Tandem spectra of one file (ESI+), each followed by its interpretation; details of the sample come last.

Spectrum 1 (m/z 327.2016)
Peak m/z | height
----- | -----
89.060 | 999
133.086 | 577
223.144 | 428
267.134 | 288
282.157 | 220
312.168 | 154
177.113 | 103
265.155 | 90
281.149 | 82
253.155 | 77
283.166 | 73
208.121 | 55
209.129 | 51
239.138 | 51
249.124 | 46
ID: Fragments with one fitting formula: 133.086 C6H13O3+, 89.060 C4H9O2+. Elutes at 194 s.

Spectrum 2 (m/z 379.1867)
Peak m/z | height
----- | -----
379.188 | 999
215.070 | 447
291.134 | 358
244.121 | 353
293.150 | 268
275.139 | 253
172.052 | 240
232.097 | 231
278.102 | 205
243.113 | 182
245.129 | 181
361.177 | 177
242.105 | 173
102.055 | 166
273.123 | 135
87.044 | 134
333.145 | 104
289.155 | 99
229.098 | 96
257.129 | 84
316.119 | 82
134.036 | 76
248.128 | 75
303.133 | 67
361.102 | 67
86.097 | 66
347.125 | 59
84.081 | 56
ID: Likely calcium adduct ion: CaC13H31N4O6+. (p = 0.62). Elutes at 191 s.

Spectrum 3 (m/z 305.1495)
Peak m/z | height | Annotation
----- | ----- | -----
305.150 | 999 | C16H21N2O4+ precursor
273.123 | 941 | C15H17N2O3+ (CH4O lost)
129.018 | 421 | C5H5O4+ (C11H16N2 lost)
245.129 | 257 | C14H17N2O2+ (C2H4O2 lost)
185.081 | 185 | C9H13O4+ (C7H8N2 lost)
287.138 | 119 | C16H19N2O3+ (H2O lost)
243.113 | 85 | C14H15N2O2+ (C2H6O2 lost)
84.081 | 81 | C5H10N+
249.127 | 69 | 
117.055 | 68 | C5H9O3+ (C11H12N2O lost)
287.103 | 58 | 
86.097 | 58 | C5H12N+
255.113 | 55 | C15H15N2O2+ (CH6O2 lost)
259.109 | 43 | C14H15N2O3+ (C2H6O lost)
244.121 | 42 | 
107.049 | 41 | C7H7O+ (C9H14N2O3 lost)
ID: Best ion formula, uncertain: C16H21N2O4+. A better scan would help confirm this. (p = 0.81). Elutes at 199 s.
Chance of each structure for C16H20N2O4 [M+H]+: Tomaymycin, CC=C1CC2C(OC)Nc3cc(O)c(OC)cc3C(=O)N2C1, p=0.15 | something else, p=0.85

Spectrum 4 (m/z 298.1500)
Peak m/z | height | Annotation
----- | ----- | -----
117.055 | 999 | C5H9O3+ (C6H15NO5 lost)
283.161 | 241 | 
103.075 | 182 | C5H11O2+ (C6H13NO6 lost)
103.039 | 162 | C4H7O3+ (C7H17NO5 lost)
224.148 | 145 | 
210.132 | 107 | 
223.118 | 83 | C9H19O6+ (C2H5NO2 lost)
268.137 | 72 | 
131.034 | 71 | C5H7O4+ (C6H17NO4 lost)
161.081 | 52 | C7H13O4+ (C4H11NO4 lost)
281.123 | 46 | C11H21O8+ (NH3 lost)
235.118 | 46 | C10H19O6+ (CH5NO2 lost)
ID: [M+NH4]+ of C11H20O8; best candidate, uncertain: COC(=O)COCCOCCOCCOCC(=O)O. (p = 0.54). Elutes at 207 s.
Chance of each structure for C11H20O8 [M+NH4]+: COC(=O)COCCOCCOCCOCC(=O)O, p=0.54 | something else, p=0.46

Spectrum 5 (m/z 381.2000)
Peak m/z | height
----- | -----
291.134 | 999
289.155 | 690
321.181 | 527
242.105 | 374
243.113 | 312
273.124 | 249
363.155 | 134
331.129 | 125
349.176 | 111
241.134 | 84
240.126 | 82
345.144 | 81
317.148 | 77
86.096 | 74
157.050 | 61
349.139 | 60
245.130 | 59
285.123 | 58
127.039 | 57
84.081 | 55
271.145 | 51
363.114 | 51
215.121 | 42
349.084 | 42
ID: Fragments with one fitting formula: 127.039 C6H7O3+, 86.096 C5H12N+, 84.081 C5H10N+. Elutes at 200 s.

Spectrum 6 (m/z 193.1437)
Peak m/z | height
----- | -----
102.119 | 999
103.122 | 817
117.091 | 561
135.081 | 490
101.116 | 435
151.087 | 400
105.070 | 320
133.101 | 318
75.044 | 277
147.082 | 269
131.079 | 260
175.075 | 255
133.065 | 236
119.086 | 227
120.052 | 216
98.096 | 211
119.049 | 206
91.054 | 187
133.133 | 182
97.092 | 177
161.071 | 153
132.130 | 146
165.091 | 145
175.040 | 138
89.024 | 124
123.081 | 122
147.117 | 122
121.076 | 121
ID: Fragments with one fitting formula: 121.076 C7H9N2+, 117.091 C6H13O2+, 75.044 C3H7O2+. Elutes at 207 s.

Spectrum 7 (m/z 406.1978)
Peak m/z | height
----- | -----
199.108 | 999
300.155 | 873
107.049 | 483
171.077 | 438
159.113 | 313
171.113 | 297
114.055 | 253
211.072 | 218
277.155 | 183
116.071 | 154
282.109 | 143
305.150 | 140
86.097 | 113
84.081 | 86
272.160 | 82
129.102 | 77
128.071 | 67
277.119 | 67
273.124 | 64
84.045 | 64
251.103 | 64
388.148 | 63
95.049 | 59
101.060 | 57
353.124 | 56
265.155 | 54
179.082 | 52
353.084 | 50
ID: Formula candidates: C20H28N3O6+ (100% of fragment height). If right, neutral C20H27N3O6, [M+H]+. Under C20H28N3O6+: fragment formulas: 305.150 C16H21N2O4+, 300.155 C13H22N3O5+, 282.109 C12H16N3O5+, 277.155 C15H21N2O3+, 277.119 C14H17N2O4+, 273.124 C15H17N2O3+, 272.160 C12H22N3O4+, 265.155 C14H21N2O3+, 251.103 C12H15N2O4+, 211.072 C9H11N2O4+, 199.108 C9H15N2O3+, 179.082 C9H11N2O2+, 171.113 C8H15N2O2+, 171.077 C7H11N2O3+, 159.113 C7H15N2O2+, 129.102 C6H13N2O+, 128.071 C6H10NO2+, 116.071 C5H10NO2+, 114.055 C5H8NO2+, 107.049 C7H7O+, 101.060 C5H9O2+, 95.049 C6H7O+, 86.097 C5H12N+, 84.081 C5H10N+, 84.045 C4H6NO+. Neutral losses: C5H7NO3 to 277.155. Elutes at 193 s.

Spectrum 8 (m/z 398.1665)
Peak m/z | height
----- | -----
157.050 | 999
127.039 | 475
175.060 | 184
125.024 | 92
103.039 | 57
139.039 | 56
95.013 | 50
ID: Fragments with one fitting formula: 157.050 C7H9O4+, 139.039 C7H7O3+, 127.039 C6H7O3+, 125.024 C6H5O3+, 103.039 C4H7O3+. Elutes at 201 s.

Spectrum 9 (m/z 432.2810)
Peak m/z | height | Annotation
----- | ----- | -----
89.060 | 999 | C4H9O2+ (*CCOCCO)
133.086 | 710 | C6H13O3+ (*CCOCCOCCO)
177.112 | 221 | C8H17O4+ (*CCOCCOCCOCCO)
415.254 | 198 | C18H39O10+ (NH3 lost)
87.044 | 64 | C4H7O2+
151.081 | 44 | 
ID: Likely Nonaethylene glycol, OCCOCCOCCOCCOCCOCCOCCOCCOCCO (C18H38O10, [M+NH4]+). Class: Organooxygen compounds. (p = 0.87). Elutes at 208 s.
Chance of each structure for C18H38O10 [M+NH4]+: Nonaethylene glycol, OCCOCCOCCOCCOCCOCCOCCOCCOCCO, p=0.87 | something else, p=0.13

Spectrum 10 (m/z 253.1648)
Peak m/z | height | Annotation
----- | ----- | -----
103.076 | 999 | C5H11O2+ (C6H14O4 lost)
89.060 | 678 | C4H9O2+ (C7H16O4 lost)
133.086 | 326 | C6H13O3+ (C5H12O3 lost)
147.102 | 162 | C7H15O3+ (C4H10O3 lost)
221.094 | 91 | 
107.049 | 60 | C7H7O+ (C4H18O5 lost)
177.113 | 50 | C8H17O4+ (C3H8O2 lost)
84.081 | 47 | 
193.100 | 46 | 
ID: Tentatively 2,5,8,11,14-Pentaoxahexadecan-16-ol, COCCOCCOCCOCCOCCO or a related isomer (C11H24O6, [M+H]+). Class: Organooxygen compounds. (p = 0.55). Elutes at 194 s.
Chance of each structure for C11H24O6 [M+H]+: 2,5,8,11,14-Pentaoxahexadecan-16-ol, COCCOCCOCCOCCOCCO, p=0.21 | something else, p=0.79

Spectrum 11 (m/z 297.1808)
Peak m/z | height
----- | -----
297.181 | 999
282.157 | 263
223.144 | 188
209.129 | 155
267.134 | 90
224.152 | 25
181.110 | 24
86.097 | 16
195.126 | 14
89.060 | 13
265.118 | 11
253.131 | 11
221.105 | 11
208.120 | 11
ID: Formula candidates: C15H25N2O4+ (97% of fragment height). If right, neutral C15H24N2O4, [M+H]+. Under C15H25N2O4+: fragment formulas: 267.134 C13H19N2O4+, 223.144 C12H19N2O2+, 209.129 C11H17N2O2+, 86.097 C5H12N+. Elutes at 205 s.

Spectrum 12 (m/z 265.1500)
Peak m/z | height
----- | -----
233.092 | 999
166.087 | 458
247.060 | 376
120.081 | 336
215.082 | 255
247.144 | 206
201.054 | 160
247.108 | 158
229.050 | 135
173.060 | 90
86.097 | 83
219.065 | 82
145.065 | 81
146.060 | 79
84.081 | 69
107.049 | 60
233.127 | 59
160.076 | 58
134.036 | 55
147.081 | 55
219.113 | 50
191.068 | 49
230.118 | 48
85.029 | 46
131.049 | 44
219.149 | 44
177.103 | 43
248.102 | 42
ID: Fragments with one fitting formula: 120.081 C8H10N+, 86.097 C5H12N+, 84.081 C5H10N+. Elutes at 201 s.

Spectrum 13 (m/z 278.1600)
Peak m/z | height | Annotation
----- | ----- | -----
136.076 | 999 | C8H10NO+ (C4H14O5 lost)
168.102 | 726 | C9H14NO2+ (C3H10O4 lost)
200.128 | 697 | C10H18NO3+ (C2H6O3 lost)
246.113 | 684 | 
108.081 | 558 | C7H10N+ (C5H14O6 lost)
104.071 | 510 | C4H10NO2+ (C8H14O4 lost)
120.081 | 410 | C8H10N+ (C4H14O6 lost)
218.139 | 372 | C10H20NO4+ (C2H4O2 lost)
154.086 | 359 | 
109.065 | 304 | C7H9O+ (C5H15NO5 lost)
186.113 | 291 | C9H16NO3+ (C3H8O3 lost)
260.088 | 289 | 
86.097 | 281 | C5H12N+ (C7H12O6 lost)
94.065 | 278 | C6H8N+ (C6H16O6 lost)
137.060 | 273 | C8H9O2+ (C4H15NO4 lost)
260.129 | 251 | 
127.075 | 244 | C7H11O2+ (C5H13NO4 lost)
84.081 | 229 | C5H10N+ (C7H14O6 lost)
107.049 | 216 | C7H7O+ (C5H17NO5 lost)
183.102 | 216 | C10H15O3+ (C2H9NO3 lost)
151.076 | 209 | C9H11O2+ (C3H13NO4 lost)
86.060 | 205 | C4H8NO+ (C8H16O5 lost)
169.086 | 196 | C9H13O3+ (C3H11NO3 lost)
93.070 | 188 | C7H9+ (C5H15NO6 lost)
91.054 | 188 | C7H7+ (C5H17NO6 lost)
246.134 | 186 | C11H20NO5+ (CH4O lost)
95.049 | 162 | C6H7O+ (C6H17NO5 lost)
154.059 | 159 | 
ID: C12H24NO6+; most likely C12H23NO6 as [M+H]+. No structure assigned. A better scan would help confirm this. (p = 0.89). Elutes at 196 s.

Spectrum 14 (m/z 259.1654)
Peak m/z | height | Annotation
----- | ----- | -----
114.092 | 999 | C6H12NO+ (C6H11NO3 lost)
227.139 | 360 | C11H19N2O3+ (CH4O lost)
129.055 | 213 | C6H9O3+ (C6H14N2O lost)
101.060 | 202 | C5H9O2+ (C7H14N2O2 lost)
153.058 | 180 | 
210.113 | 173 | C11H16NO3+ (CH7NO lost)
228.123 | 130 | C11H18NO4+ (CH5N lost)
259.166 | 105 | C12H23N2O4+ precursor
107.049 | 87 | C7H7O+ (C5H16N2O3 lost)
135.048 | 74 | 
96.081 | 66 | C6H10N+ (C6H13NO4 lost)
129.018 | 66 | C5H5O4+ (C7H18N2 lost)
100.112 | 64 | C6H14N+ (C6H9NO4 lost)
125.060 | 57 | C7H9O2+ (C5H14N2O2 lost)
131.118 | 53 | C6H15N2O+ (C6H8O3 lost)
114.055 | 49 | C5H8NO2+ (C7H15NO2 lost)
171.080 | 43 | 
84.081 | 43 | C5H10N+ (C7H13NO4 lost)
97.065 | 41 | C6H9O+ (C6H14N2O3 lost)
ID: C12H23N2O4+; most likely C12H22N2O4 as [M+H]+. No structure assigned. Class: Fatty Acyls. (p = 0.89). Elutes at 199 s.

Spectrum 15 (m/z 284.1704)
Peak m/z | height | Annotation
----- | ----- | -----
117.055 | 999 | C5H9O3+ (C6H17NO4 lost)
267.144 | 207 | C11H23O7+ (NH3 lost)
89.060 | 178 | C4H9O2+ (C7H17NO5 lost)
133.086 | 159 | C6H13O3+ (C5H13NO4 lost)
161.081 | 59 | 
ID: [M+NH4]+ of C11H22O7; best candidate, uncertain: COC(=O)COCCOCCOCCOCCO. Class: Carboxylic acids and derivatives. (p = 0.69). Elutes at 198 s.
Chance of each structure for C11H22O7 [M+NH4]+: COC(=O)COCCOCCOCCOCCO, p=0.69 | something else, p=0.31

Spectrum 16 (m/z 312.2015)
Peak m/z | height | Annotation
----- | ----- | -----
117.055 | 999 | C5H9O3+ (C8H21NO4 lost)
267.144 | 620 | C11H23O7+ (C2H7N lost)
294.206 | 329 | 
133.086 | 197 | C6H13O3+ (C7H17NO4 lost)
97.029 | 174 | C5H5O2+
89.060 | 174 | C4H9O2+
87.044 | 168 | C4H7O2+
294.136 | 137 | 
107.049 | 135 | C7H7O+
84.081 | 121 | 
173.081 | 115 | 
151.075 | 105 | C9H11O2+ (C4H19NO5 lost)
111.044 | 102 | C6H7O2+
166.008 | 98 | 
161.082 | 91 | C7H13O4+ (C6H17NO3 lost)
86.097 | 91 | 
101.060 | 81 | C5H9O2+
266.139 | 80 | 
84.045 | 73 | 
276.125 | 71 | 
280.121 | 67 | 
119.049 | 64 | C8H7O+ (C5H23NO6 lost)
294.099 | 64 | 
165.004 | 63 | 
118.033 | 60 | 
88.048 | 59 | 
141.055 | 59 | C7H9O3+ (C6H21NO4 lost)
152.020 | 54 | 
ID: C13H30NO7+; most likely C13H26O7 as [M+NH4]+. No structure assigned. (p = 0.72). Elutes at 198 s.

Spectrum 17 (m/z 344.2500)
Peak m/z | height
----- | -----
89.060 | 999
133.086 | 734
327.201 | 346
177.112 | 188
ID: Fragments with one fitting formula: 133.086 C6H13O3+, 89.060 C4H9O2+. Elutes at 192 s.

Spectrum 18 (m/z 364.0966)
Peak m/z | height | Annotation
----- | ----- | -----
261.033 | 999 | C12H9N2O3S+ (C4H9NO2 lost)
332.131 | 417 | 
320.107 | 412 | C15H18N3O3S+ (CO2 lost)
346.139 | 222 | 
107.049 | 133 | C7H7O+
305.022 | 132 | 
304.137 | 119 | 
152.038 | 105 | C4H10NO3S+
258.091 | 101 | 
301.093 | 90 | 
245.093 | 88 | C13H13N2O3+ (C3H5NO2S lost)
84.081 | 87 | C5H10N+
138.055 | 77 | C7H8NO2+
98.060 | 76 | C5H8NO+
203.082 | 67 | C11H11N2O2+ (C5H7NO3S lost)
175.087 | 65 | C10H11N2O+ (C6H7NO4S lost)
364.097 | 65 | C16H18N3O5S+ precursor
86.097 | 62 | C5H12N+
144.066 | 61 | C6H10NO3+
287.012 | 61 | C13H7N2O4S+ (C3H11NO lost)
84.045 | 52 | C4H6NO+
120.081 | 49 | C8H10N+
216.081 | 46 | C8H14N3O2S+ (C8H4O3 lost)
230.103 | 45 | 
114.055 | 43 | C5H8NO2+
221.092 | 42 | C11H13N2O3+ (C5H5NO2S lost)
130.066 | 41 | C9H8N+
ID: Best ion formula, uncertain: C16H18N3O5S+. (p = 0.89). Elutes at 197 s.

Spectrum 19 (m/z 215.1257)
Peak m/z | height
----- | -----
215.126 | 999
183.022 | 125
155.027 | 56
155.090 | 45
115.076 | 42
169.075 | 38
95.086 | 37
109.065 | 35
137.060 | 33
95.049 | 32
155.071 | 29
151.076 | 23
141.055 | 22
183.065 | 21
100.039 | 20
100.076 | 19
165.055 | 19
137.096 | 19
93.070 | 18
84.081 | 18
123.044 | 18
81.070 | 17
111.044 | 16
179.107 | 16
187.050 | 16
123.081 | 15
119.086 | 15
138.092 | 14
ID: Fragments with one fitting formula: 155.071 C8H11O3+, 141.055 C7H9O3+, 138.092 C8H12NO+, 84.081 C5H10N+. Elutes at 204 s.

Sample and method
Source given for the study: environmental samples
Instrument: Q Exactive
Sample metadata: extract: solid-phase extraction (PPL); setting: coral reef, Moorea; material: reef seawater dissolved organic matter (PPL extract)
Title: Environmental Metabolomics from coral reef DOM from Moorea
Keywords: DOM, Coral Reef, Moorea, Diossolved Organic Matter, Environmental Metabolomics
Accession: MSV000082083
